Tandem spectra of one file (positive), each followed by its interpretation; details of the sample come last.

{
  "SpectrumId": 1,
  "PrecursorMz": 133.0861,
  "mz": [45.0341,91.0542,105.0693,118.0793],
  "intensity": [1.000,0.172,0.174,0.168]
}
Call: C6H13O3+; most likely C6H12O3 as [M+H]+. No structure assigned. Observed at 111.2 min.
Candidates for C6H12O3 [M+H]+, with the chance of each: 0.36 Paraldehyde, CC1OC(C)OC(C)O1 | 0.64 none of these

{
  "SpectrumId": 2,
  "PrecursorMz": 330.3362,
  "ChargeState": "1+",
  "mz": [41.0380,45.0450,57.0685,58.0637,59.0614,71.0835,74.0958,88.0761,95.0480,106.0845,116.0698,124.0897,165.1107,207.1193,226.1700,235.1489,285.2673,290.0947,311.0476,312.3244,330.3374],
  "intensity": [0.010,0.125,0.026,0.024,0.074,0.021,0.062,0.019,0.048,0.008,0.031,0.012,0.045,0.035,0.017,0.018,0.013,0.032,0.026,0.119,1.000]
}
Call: Best ion formula, uncertain: C20H44NO2+. Observed at 111.7 min.

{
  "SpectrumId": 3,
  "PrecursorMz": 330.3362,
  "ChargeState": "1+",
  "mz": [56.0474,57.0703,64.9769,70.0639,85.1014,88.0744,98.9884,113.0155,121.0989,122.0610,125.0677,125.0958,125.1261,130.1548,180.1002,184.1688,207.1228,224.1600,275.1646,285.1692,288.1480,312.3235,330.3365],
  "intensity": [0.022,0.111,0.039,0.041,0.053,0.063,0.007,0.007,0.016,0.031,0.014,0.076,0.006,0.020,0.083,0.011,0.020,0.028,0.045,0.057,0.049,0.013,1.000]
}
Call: Best ion formula, uncertain: C20H44NO2+. A better scan would help confirm this. Observed at 115.8 min.

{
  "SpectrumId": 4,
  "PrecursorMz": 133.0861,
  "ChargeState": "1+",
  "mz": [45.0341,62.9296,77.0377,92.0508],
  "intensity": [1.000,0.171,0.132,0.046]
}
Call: C6H13O3+; most likely C6H12O3 as [M+H]+. No structure assigned. Observed at 116.0 min.
Candidates for C6H12O3 [M+H]+, with the chance of each: 0.10 2-Hydroxy-4-methylpentanoic acid, CC(C)CC(O)C(=O)O | 0.90 none of these

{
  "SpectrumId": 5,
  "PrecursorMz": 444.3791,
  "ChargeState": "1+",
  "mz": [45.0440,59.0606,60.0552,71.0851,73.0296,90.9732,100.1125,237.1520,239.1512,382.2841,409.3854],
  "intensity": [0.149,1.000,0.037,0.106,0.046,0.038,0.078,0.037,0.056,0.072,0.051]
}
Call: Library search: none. Formula candidates: C24H50N3O4+ (score 0.26, explains 67%). Low-mass fragments fit 100.1125 C6H14N+, 71.0851 C5H11+, 59.0606 C2H7N2+. Observed at 116.1 min.

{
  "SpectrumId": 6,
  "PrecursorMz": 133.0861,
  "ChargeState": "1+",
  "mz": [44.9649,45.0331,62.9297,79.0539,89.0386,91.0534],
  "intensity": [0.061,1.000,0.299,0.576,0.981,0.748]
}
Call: C6H13O3+; most likely C6H12O3 as [M+H]+. No structure assigned. Observed at 117.2 min.

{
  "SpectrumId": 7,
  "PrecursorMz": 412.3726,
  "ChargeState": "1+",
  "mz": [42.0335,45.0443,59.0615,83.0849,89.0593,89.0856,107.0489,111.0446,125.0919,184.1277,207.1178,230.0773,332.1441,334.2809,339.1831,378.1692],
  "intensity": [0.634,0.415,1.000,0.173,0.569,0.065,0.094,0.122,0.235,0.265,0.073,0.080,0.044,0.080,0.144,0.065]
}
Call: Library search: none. No confident formula. Low-mass fragments fit 89.0593 C4H9O2+, 83.0849 C6H11+, 42.0335 C2H4N+. Observed at 118.0 min.

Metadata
Sample origin: Homo sapiens
Mass spectrometer: 6545 Q-TOF LC/MS
Study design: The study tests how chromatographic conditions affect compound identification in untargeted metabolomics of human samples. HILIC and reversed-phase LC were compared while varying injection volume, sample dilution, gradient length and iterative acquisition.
Sample metadata: dose: 5 uL injection
Title: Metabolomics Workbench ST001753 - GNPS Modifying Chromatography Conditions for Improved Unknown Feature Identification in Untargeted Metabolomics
